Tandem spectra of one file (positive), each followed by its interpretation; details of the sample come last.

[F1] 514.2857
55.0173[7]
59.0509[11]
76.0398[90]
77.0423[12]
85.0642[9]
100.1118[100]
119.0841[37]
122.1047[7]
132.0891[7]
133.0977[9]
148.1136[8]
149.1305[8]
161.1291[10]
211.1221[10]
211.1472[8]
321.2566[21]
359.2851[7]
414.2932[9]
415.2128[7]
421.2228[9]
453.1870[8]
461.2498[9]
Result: Tentatively Sulfoglycolithocholic acid, CC(CCC(=O)NCC(=O)O)C1CCC2C3CCC4CC(OS(=O)(=O)O)CCC4(C)C3CCC12C (C26H43NO7S, [M+H]+). Likely class: Steroids and steroid derivatives. Estimated probability 0.62.
Ranked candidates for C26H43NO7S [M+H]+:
  Sulfoglycolithocholic acid, CC(CCC(=O)NCC(=O)O)C1CCC2C3CCC4CC(OS(=O)(=O)O)CCC4(C)C3CCC12C (62%)
  other (38%)
Peaks:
  m/z 55.0173 C3H3O+
  m/z 76.0398 C2H6NO2+
  m/z 85.0642 C5H9O+
  m/z 100.1118 C6H14N+
  m/z 211.1472 C16H19+
  m/z 321.2566 C24H33+
  m/z 415.2128 C21H35O6S+ (loss of C5H9NO)

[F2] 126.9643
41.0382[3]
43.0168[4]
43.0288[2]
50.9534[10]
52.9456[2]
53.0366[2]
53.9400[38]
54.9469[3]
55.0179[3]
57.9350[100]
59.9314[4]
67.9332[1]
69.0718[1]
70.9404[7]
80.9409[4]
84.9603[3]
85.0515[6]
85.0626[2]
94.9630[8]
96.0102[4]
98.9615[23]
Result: Reads as inorganic or metal-containing ion. Estimated probability 0.80.

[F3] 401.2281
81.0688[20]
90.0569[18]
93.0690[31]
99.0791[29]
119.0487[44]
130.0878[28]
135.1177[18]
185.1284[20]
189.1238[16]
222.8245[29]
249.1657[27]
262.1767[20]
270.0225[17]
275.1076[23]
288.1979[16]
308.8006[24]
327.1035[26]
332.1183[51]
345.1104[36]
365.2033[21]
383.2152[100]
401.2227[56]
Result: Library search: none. No confident formula. Neutral losses: H2O to 383.2152. Fragments with one fitting formula: 135.1177 C10H15+.

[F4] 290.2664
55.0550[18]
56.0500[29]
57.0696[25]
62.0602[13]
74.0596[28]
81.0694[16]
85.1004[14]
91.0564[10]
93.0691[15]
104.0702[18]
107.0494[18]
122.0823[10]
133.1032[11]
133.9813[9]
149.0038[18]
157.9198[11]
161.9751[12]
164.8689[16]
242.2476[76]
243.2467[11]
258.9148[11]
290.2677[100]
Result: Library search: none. No confident formula. Fragments with one fitting formula: 104.0702 C4H10NO2+, 85.1004 C6H13+, 81.0694 C6H9+, 74.0596 C3H8NO+, 62.0602 C2H8NO+, 57.0696 C4H9+, 56.0500 C3H6N+, 55.0550 C4H7+.

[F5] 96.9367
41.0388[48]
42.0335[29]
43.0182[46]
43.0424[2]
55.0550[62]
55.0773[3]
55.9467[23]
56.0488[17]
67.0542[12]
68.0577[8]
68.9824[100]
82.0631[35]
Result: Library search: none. No confident formula.

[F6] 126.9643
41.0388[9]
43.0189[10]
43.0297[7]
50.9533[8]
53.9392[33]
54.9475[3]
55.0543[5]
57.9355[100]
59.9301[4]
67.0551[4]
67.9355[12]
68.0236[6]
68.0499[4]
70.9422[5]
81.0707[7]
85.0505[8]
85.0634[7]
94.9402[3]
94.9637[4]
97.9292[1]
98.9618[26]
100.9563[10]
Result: Reads as inorganic or metal-containing ion. Estimated probability 0.80.

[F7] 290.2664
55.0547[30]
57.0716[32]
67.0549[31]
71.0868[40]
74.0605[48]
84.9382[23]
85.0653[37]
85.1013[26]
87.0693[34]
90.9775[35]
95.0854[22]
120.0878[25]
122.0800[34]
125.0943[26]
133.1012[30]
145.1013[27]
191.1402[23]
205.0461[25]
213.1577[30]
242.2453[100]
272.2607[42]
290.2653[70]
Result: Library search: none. No confident formula. Fragments with one fitting formula: 122.0800 C4H12NO3+, 85.1013 C6H13+, 85.0653 C5H9O+, 74.0605 C3H8NO+, 67.0549 C5H7+, 55.0547 C4H7+.

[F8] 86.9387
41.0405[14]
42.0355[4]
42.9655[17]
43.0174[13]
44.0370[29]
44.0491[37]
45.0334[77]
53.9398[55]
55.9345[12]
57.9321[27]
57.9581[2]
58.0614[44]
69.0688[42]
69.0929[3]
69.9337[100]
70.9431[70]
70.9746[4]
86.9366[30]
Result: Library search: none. No confident formula.

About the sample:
Organism or sample type: Homo sapiens
Acquired on: 6545 Q-TOF LC/MS
Data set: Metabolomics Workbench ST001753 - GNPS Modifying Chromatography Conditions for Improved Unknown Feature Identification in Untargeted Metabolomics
